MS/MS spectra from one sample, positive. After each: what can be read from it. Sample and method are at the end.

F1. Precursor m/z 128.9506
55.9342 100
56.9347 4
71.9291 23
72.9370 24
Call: Likely inorganic or metal-containing ion. Confidence 0.80. Eluted at 0.1 min.

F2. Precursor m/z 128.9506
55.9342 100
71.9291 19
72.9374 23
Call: Likely inorganic or metal-containing ion. Confidence 0.80. Eluted at 0.1 min.

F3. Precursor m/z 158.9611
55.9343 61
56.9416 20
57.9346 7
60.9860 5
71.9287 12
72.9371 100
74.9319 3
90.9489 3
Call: Likely inorganic or metal-containing ion. Confidence 0.80. Eluted at 0.1 min.

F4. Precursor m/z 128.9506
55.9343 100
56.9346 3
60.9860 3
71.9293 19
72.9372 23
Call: Likely inorganic or metal-containing ion. Confidence 0.80. Eluted at 0.2 min.

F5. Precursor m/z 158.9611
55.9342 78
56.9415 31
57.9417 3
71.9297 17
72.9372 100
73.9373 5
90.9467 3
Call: Likely inorganic or metal-containing ion. Confidence 0.80. Eluted at 0.2 min.

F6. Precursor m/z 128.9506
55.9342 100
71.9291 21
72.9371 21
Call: Likely inorganic or metal-containing ion. Confidence 0.80. Eluted at 0.2 min.

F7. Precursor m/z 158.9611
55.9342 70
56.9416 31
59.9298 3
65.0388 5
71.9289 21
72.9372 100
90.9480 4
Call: Likely inorganic or metal-containing ion. Confidence 0.80. Eluted at 0.2 min.

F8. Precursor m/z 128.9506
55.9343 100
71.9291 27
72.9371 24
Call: Likely inorganic or metal-containing ion. Confidence 0.80. Eluted at 0.3 min.

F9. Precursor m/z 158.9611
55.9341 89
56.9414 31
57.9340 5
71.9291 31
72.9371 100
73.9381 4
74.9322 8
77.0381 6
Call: Likely inorganic or metal-containing ion. Confidence 0.80. Eluted at 0.3 min.

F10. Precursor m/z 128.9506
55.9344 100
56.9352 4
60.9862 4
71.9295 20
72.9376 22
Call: Likely inorganic or metal-containing ion. Confidence 0.80. Eluted at 0.3 min.

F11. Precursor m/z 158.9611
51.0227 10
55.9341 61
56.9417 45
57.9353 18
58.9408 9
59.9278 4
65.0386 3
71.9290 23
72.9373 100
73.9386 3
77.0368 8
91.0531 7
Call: Likely inorganic or metal-containing ion. Confidence 0.80. Eluted at 0.4 min.

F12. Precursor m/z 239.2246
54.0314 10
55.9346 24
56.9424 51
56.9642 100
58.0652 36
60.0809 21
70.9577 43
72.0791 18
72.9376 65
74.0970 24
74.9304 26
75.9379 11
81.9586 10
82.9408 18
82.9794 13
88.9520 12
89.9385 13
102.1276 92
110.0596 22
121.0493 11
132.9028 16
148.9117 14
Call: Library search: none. Formula: undetermined. Small ions: 102.1276 C6H16N+, 74.0970 C4H12N+, 60.0809 C3H10N+, 58.0652 C3H8N+. Eluted at 0.5 min.

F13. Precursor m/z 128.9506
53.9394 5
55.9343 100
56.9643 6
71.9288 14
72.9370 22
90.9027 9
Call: Likely inorganic or metal-containing ion. Confidence 0.80. Eluted at 0.5 min.

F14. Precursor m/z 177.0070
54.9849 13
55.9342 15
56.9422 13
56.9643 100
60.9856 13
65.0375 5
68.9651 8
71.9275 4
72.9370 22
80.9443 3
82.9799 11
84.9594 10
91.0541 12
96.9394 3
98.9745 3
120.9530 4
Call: Likely inorganic or metal-containing ion. Confidence 0.80. Eluted at 0.6 min.

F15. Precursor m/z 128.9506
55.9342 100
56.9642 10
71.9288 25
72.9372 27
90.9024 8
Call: Likely inorganic or metal-containing ion. Confidence 0.80. Eluted at 0.6 min.

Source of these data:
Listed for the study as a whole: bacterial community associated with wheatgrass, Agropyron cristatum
Mass spectrometer: Agilent iFunnel 6550 Q-ToF LC/MS System
Study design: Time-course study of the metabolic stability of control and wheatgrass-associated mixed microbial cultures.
Sample metadata: material: mixed microbial culture
Title: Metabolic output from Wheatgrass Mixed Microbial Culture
Keywords: stability, MMC
